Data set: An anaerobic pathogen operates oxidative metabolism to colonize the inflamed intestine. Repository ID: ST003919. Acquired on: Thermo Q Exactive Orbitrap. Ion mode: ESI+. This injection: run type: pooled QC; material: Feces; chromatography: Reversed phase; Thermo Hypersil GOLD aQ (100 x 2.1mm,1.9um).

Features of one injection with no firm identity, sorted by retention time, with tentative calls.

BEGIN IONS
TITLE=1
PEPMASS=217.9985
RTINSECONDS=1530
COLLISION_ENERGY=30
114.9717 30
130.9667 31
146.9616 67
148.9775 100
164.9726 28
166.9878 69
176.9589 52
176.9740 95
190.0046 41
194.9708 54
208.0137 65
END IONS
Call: Likely inorganic or metal-containing ion. Estimated probability 0.80.

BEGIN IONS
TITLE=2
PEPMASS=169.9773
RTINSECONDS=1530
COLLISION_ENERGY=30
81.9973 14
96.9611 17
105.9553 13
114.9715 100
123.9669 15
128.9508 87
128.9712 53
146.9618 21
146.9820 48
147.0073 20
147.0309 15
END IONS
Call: Likely inorganic or metal-containing ion. Estimated probability 0.80.

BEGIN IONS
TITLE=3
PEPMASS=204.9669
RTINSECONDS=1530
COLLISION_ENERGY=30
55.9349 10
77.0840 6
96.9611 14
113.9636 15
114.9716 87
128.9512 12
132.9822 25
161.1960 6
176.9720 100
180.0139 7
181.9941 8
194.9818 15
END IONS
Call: Likely inorganic or metal-containing ion. Estimated probability 0.80.

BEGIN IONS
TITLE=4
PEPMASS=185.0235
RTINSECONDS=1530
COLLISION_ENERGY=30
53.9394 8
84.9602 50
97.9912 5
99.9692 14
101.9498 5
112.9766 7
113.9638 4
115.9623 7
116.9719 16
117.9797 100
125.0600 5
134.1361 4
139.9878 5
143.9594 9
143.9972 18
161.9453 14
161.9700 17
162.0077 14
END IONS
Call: Likely inorganic or metal-containing ion. Estimated probability 0.80. The spectrum may be mixed.

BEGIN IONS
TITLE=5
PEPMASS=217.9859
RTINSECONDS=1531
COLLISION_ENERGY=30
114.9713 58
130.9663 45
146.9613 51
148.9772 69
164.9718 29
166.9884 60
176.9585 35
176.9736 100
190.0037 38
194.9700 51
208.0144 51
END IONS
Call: Likely inorganic or metal-containing ion. Estimated probability 0.80. The spectrum may be mixed.

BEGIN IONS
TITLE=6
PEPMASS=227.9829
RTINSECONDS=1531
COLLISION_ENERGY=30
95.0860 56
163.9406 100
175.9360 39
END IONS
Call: Likely inorganic or metal-containing ion. A better scan would help confirm this. Estimated probability 0.78.

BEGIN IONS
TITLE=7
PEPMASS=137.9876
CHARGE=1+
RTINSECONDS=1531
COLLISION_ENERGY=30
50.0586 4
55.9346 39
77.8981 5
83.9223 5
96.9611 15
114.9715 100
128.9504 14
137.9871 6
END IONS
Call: Likely inorganic or metal-containing ion. Estimated probability 0.80.

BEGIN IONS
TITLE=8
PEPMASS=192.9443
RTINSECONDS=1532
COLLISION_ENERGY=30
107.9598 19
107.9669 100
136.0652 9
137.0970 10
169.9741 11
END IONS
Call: Likely inorganic or metal-containing ion. Estimated probability 0.80.

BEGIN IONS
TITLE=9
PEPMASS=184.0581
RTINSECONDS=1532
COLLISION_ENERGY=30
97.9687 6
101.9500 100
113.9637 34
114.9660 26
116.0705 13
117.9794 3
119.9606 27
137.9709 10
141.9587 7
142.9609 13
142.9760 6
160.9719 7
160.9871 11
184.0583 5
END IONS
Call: Likely inorganic or metal-containing ion. Estimated probability 0.80. The spectrum may be mixed.

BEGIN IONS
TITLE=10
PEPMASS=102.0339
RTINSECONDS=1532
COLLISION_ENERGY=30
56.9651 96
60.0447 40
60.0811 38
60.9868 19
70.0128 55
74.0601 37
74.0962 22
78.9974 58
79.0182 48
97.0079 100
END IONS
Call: Unknown. The spectrum may be mixed.

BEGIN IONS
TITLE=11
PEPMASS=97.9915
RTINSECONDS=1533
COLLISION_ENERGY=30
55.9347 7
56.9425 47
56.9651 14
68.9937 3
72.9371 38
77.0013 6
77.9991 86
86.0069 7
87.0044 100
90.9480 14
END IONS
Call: Reads as magnesium adduct ion (MgC2H4NS+). Estimated probability 0.91. The spectrum may be mixed.

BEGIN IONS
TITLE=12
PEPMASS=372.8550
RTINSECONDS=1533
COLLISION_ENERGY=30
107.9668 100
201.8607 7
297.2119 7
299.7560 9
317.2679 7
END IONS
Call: Likely inorganic or metal-containing ion. Estimated probability 0.65.

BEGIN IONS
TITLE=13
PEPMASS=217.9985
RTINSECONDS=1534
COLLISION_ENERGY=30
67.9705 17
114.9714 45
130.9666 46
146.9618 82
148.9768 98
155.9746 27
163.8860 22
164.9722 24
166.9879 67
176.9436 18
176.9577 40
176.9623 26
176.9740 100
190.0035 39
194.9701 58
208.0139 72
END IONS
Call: Likely inorganic or metal-containing ion. Estimated probability 0.80.

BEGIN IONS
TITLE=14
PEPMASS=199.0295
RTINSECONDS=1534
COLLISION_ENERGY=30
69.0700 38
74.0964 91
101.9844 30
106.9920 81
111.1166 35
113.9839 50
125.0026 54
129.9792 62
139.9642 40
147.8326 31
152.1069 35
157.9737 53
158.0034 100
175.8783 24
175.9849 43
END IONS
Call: Not annotated.

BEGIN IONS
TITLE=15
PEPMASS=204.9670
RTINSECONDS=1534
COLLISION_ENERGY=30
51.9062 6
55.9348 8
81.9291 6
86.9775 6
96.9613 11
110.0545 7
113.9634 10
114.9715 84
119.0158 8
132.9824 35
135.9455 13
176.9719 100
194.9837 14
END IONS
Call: Likely inorganic or metal-containing ion. Estimated probability 0.80.

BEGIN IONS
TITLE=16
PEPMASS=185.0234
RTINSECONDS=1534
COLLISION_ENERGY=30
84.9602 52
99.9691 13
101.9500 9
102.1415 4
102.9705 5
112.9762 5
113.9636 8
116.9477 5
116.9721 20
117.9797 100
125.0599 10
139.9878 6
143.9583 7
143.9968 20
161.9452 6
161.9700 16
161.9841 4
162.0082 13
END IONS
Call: Likely inorganic or metal-containing ion. Estimated probability 0.80. The spectrum may be mixed.

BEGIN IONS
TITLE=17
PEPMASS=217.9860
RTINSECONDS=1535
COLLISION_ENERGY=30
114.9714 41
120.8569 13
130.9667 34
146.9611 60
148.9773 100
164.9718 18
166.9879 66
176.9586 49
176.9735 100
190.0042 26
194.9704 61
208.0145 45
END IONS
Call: Likely inorganic or metal-containing ion. Estimated probability 0.80. The spectrum may be mixed.

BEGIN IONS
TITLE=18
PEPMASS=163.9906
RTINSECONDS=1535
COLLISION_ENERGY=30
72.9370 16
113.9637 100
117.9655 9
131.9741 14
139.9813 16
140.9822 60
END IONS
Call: Likely inorganic or metal-containing ion. Estimated probability 0.80.

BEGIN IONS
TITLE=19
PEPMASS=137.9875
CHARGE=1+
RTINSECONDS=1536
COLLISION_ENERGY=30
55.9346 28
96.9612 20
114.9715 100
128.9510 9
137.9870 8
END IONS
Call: Likely inorganic or metal-containing ion. Estimated probability 0.80.

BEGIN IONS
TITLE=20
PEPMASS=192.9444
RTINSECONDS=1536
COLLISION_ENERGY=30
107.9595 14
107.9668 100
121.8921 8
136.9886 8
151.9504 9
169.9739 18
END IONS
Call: Likely inorganic or metal-containing ion. Estimated probability 0.80.

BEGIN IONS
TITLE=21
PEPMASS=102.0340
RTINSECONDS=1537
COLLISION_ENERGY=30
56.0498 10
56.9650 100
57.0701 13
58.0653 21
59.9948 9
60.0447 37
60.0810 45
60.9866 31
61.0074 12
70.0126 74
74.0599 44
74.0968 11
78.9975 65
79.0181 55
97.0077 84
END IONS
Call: Unassigned. The spectrum may be mixed.

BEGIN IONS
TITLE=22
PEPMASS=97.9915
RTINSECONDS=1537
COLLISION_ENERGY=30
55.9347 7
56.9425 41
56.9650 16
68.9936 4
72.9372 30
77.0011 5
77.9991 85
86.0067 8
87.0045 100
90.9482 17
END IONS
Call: Reads as magnesium adduct ion (MgC2H4NS+). Estimated probability 0.91. The spectrum may be mixed.

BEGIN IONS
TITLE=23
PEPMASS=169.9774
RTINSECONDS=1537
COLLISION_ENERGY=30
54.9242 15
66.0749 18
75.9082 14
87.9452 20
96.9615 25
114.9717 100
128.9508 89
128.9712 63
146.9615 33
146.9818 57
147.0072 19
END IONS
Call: Likely inorganic or metal-containing ion. Estimated probability 0.80.

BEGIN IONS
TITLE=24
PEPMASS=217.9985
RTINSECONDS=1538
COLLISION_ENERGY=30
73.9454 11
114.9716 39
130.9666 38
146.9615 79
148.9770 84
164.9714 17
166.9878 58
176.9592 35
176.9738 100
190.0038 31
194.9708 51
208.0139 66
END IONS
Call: Likely inorganic or metal-containing ion. Estimated probability 0.80.

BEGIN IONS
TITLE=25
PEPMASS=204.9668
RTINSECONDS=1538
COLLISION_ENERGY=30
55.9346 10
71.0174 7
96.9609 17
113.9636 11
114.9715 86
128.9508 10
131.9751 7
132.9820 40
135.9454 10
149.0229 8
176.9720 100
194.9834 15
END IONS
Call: Likely inorganic or metal-containing ion. Estimated probability 0.80.
